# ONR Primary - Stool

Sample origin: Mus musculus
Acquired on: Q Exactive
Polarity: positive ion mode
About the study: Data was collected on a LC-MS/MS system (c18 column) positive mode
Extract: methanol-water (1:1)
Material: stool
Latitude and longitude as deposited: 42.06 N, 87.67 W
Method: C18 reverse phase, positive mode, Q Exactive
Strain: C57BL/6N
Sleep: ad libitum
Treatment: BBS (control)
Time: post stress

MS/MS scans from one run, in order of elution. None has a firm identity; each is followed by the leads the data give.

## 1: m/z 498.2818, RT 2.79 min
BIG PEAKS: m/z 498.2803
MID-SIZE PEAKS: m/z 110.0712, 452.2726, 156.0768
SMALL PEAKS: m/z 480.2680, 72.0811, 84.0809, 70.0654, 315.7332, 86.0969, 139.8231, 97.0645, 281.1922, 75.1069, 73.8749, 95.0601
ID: Ion formula probably C24H40N3O8+. A better scan would help confirm this. (p = 0.73).
Fragment ions: 70.0654 C4H8N+; 72.0811 C4H10N+; 84.0809 C5H10N+; 86.0969 C5H12N+; 95.0601 C5H7N2+; 97.0645 C6H9O+; 110.0712 C5H8N3+; 156.0768 C6H10N3O2+; 480.2680 C24H38N3O7+ loss of H2O; 498.2803 C24H40N3O8+ (precursor)

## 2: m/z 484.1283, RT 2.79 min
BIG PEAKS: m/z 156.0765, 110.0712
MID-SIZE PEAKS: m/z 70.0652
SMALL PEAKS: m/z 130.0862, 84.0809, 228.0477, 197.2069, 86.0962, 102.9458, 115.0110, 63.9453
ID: By mass alone: 156.0765 C6H10N3O2+, 110.0712 C5H8N3+, 70.0652 C4H8N+. Often a marker: 110.0712 (histidine immonium); isomers are possible.

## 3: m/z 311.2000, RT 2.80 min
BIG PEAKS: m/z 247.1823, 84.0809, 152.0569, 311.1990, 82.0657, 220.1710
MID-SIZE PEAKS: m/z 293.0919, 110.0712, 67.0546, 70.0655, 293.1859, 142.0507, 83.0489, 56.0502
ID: By mass alone: 110.0712 C5H8N3+, 84.0809 C5H10N+, 83.0489 C5H7O+, 82.0657 C5H8N+, 70.0655 C4H8N+, 67.0546 C5H7+. Often a marker: 110.0712 (histidine immonium), 84.0809 (lysine or pipecolate immonium), 70.0655 (proline immonium); isomers are possible.

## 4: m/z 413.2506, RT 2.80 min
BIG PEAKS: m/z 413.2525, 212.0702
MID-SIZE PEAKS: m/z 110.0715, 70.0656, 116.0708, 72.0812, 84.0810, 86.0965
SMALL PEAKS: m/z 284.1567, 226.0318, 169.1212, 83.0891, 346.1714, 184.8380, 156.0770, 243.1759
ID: By mass alone: 116.0708 C5H10NO2+, 86.0965 C5H12N+, 84.0810 C5H10N+, 72.0812 C4H10N+, 70.0656 C4H8N+.

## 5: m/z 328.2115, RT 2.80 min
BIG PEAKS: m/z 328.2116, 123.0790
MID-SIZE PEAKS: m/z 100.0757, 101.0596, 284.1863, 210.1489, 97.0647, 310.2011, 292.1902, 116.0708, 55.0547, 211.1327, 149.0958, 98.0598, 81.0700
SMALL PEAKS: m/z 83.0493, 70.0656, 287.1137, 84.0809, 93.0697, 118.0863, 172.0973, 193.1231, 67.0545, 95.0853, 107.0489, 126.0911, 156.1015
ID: Composition C17H30NO5+; not identified further. (p = 0.92).
Fragment ions: 55.0547 C4H7+; 67.0545 C5H7+; 70.0656 C4H8N+; 81.0700 C6H9+; 83.0493 C5H7O+; 84.0809 C5H10N+; 93.0697 C7H9+; 95.0853 C7H11+; 97.0647 C6H9O+; 98.0598 C5H8NO+; 100.0757 C5H10NO+; 101.0596 C5H9O2+; 107.0489 C7H7O+; 116.0708 C5H10NO2+; 118.0863 C5H12NO2+; 126.0911 C7H12NO+; 149.0958 C10H13O+; 156.1015 C8H14NO2+; 172.0973 C8H14NO3+; 193.1231 C12H17O2+; 210.1489 C12H20NO2+; 211.1327 C12H19O3+; 284.1863 C15H26NO4+ loss of C2H4O; 292.1902 C17H26NO3+ loss of 2 H2O; 310.2011 C17H28NO4+ loss of H2O; 328.2116 C17H30NO5+ (precursor)

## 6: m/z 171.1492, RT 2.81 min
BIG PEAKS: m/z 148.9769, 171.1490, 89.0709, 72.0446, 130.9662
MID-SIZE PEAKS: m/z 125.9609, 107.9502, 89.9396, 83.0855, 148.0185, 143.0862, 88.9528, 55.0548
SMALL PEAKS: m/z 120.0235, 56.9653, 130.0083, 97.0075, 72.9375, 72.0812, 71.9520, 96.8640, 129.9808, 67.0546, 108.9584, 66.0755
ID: Ion formula probably C9H19N2O+.

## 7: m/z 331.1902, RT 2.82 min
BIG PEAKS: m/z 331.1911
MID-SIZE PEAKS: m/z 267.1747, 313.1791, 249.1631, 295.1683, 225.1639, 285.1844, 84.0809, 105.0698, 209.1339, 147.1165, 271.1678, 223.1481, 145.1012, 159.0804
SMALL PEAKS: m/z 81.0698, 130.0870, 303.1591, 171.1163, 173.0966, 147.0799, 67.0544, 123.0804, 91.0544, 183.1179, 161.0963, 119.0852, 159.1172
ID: Mass differences fit H2O to 313.1791, 2 H2O to 295.1683, CH2O2 to 285.1844, CH2O2 + H2O to 267.1747. By mass alone: 171.1163 C13H15+, 159.1172 C12H15+, 147.1165 C11H15+, 145.1012 C11H13+, 123.0804 C8H11O+, 119.0852 C9H11+, 105.0698 C8H9+, 91.0544 C7H7+, 84.0809 C5H10N+, 81.0698 C6H9+, 67.0544 C5H7+. Often a marker: 84.0809 (lysine or pipecolate immonium); isomers are possible.

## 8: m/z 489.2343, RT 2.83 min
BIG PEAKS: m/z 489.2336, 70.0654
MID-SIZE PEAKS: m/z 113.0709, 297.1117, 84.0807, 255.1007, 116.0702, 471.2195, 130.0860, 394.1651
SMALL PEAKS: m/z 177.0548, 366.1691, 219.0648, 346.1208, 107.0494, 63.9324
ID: By mass alone: 130.0860 C6H12NO2+, 116.0702 C5H10NO2+, 113.0709 C5H9N2O+, 107.0494 C7H7O+, 84.0807 C5H10N+, 70.0654 C4H8N+. Often a marker: 84.0807 (lysine or pipecolate immonium), 70.0654 (proline immonium); isomers are possible.

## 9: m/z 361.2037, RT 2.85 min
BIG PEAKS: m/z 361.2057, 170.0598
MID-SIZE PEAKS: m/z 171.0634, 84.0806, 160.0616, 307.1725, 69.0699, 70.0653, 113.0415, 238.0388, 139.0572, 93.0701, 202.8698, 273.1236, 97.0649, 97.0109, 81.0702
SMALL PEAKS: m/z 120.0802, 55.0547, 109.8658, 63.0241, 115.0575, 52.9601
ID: Mass differences fit 3 H2O to 307.1725. By mass alone: 160.0616 C7H6N5+, 120.0802 C8H10N+, 97.0649 C6H9O+, 93.0701 C7H9+, 84.0806 C5H10N+, 81.0702 C6H9+, 70.0653 C4H8N+, 69.0699 C5H9+, 55.0547 C4H7+. Often a marker: 84.0806 (lysine or pipecolate immonium), 70.0653 (proline immonium); isomers are possible.

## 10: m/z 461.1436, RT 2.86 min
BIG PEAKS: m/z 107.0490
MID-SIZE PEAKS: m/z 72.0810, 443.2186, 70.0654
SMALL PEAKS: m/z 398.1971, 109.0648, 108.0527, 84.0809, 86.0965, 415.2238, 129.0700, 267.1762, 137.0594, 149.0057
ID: By mass alone: 107.0490 C7H7O+, 72.0810 C4H10N+, 70.0654 C4H8N+.

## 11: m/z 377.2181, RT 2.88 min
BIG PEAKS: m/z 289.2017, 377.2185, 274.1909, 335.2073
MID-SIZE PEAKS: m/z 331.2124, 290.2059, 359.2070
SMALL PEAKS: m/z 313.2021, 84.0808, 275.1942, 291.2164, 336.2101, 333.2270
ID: Mass differences fit C2H2O to 335.2073, CH2O2 to 331.2124. Ranked ion formulas (unconfirmed): C19H29N4O4+ (score 0.72, explains 84%). Top candidate: [M+H]+ of C19H28N4O4. Under C19H29N4O4+: peaks explained: 359.2070 C19H27N4O3+, 335.2073 C17H27N4O3+, 331.2124 C18H27N4O2+, 313.2021 C18H25N4O+, 289.2017 C16H25N4O+, 274.1909 C16H24N3O+.

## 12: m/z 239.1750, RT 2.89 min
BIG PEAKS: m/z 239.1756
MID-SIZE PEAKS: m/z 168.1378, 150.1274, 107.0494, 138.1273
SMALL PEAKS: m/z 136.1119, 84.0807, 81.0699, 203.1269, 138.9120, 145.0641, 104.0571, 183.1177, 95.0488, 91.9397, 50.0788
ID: Ion formula probably C13H23N2O2+. (p = 0.70).
Fragment ions: 81.0699 C6H9+; 84.0807 C5H10N+; 95.0488 C6H7O+; 107.0494 C7H7O+; 136.1119 C9H14N+; 138.1273 C9H16N+; 150.1274 C10H16N+ loss of C3H7NO2; 168.1378 C10H18NO+ loss of C3H5NO; 239.1756 C13H23N2O2+ (precursor)

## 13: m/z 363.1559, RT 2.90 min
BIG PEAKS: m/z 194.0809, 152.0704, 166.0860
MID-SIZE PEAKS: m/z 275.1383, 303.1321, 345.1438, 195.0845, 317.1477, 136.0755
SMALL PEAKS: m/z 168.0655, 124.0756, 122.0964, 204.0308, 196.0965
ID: Ion formula probably C18H23N2O6+. (p = 0.50).
Fragment ions: 124.0756 C7H10NO+; 136.0755 C8H10NO+; 152.0704 C8H10NO2+; 166.0860 C9H12NO2+; 168.0655 C8H10NO3+; 194.0809 C10H12NO3+; 275.1383 C15H19N2O3+ loss of C3H4O3; 345.1438 C18H21N2O5+ loss of H2O

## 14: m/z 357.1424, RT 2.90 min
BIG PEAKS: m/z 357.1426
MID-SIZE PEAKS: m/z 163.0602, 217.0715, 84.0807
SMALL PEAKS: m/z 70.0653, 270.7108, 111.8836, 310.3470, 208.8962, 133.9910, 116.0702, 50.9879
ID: By mass alone: 116.0702 C5H10NO2+, 84.0807 C5H10N+, 70.0653 C4H8N+. Often a marker: 84.0807 (lysine or pipecolate immonium); isomers are possible.

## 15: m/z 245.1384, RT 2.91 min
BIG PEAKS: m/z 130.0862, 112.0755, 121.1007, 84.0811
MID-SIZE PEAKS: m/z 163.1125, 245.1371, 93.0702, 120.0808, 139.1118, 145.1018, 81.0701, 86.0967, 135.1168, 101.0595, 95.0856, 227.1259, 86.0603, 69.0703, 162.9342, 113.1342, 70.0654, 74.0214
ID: By mass alone: 139.1118 C9H15O+, 135.1168 C10H15+, 121.1007 C9H13+, 120.0808 C8H10N+, 112.0755 C6H10NO+, 101.0595 C5H9O2+, 95.0856 C7H11+, 93.0702 C7H9+, 86.0967 C5H12N+, 86.0603 C4H8NO+, 84.0811 C5H10N+, 81.0701 C6H9+, 70.0654 C4H8N+, 69.0703 C5H9+. Often a marker: 84.0811 (lysine or pipecolate immonium); isomers are possible.

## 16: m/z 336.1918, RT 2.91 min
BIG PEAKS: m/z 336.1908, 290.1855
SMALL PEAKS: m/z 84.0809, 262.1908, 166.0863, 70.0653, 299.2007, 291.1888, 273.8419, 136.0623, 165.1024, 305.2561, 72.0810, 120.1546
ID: C17H26N3O4+; most likely C17H25N3O4 as [M+H]+. No structure assigned. A better scan would help confirm this. (p = 0.81).
Fragment ions: 84.0809 C5H10N+; 166.0863 C9H12NO2+; 262.1908 C15H24N3O+ loss of C2H2O3; 290.1855 C16H24N3O2+ loss of CH2O2; 336.1908 C17H26N3O4+ (precursor)
Structure candidates for C17H25N3O4 [M+H]+, most likely first: Ile-Gly-Phe, CCC(C)C(N)C(=O)NCC(=O)NC(Cc1ccccc1)C(=O)O, p=48%; Leu-Gly-Phe, CC(C)CC(N)C(=O)NCC(=O)NC(Cc1ccccc1)C(=O)O, p=12%; none of these, p=40%

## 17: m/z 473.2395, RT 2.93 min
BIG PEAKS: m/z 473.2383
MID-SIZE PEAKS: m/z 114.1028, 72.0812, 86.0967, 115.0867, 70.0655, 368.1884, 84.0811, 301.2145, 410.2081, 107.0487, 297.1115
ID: C24H33N4O6+; most likely C24H32N4O6 as [M+H]+. No structure assigned. A better scan would help confirm this. (p = 0.75).
Fragment ions: 70.0655 C4H8N+; 72.0812 C4H10N+; 84.0811 C5H10N+; 86.0967 C5H12N+; 107.0487 C7H7O+; 114.1028 C5H12N3+; 115.0867 C5H11N2O+; 297.1115 C18H17O4+; 301.2145 C18H27N3O+•; 410.2081 C23H28N3O4+ loss of CH5NO2; 473.2383 C24H33N4O6+ (precursor)

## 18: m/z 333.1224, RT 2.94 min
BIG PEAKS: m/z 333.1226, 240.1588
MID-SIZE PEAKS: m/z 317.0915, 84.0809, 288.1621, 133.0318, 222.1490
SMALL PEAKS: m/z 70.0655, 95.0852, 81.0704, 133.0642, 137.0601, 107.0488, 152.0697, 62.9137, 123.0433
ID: Ion formula probably C20H17N2O3+. A better scan would help confirm this.

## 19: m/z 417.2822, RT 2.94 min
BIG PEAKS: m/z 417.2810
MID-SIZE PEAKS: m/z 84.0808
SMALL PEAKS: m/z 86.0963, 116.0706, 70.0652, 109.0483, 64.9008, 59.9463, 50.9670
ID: By mass alone: 116.0706 C5H10NO2+, 86.0963 C5H12N+, 84.0808 C5H10N+, 70.0652 C4H8N+. Often a marker: 86.0963 (leucine or isoleucine immonium), 84.0808 (lysine or pipecolate immonium), 70.0652 (proline immonium); isomers are possible.
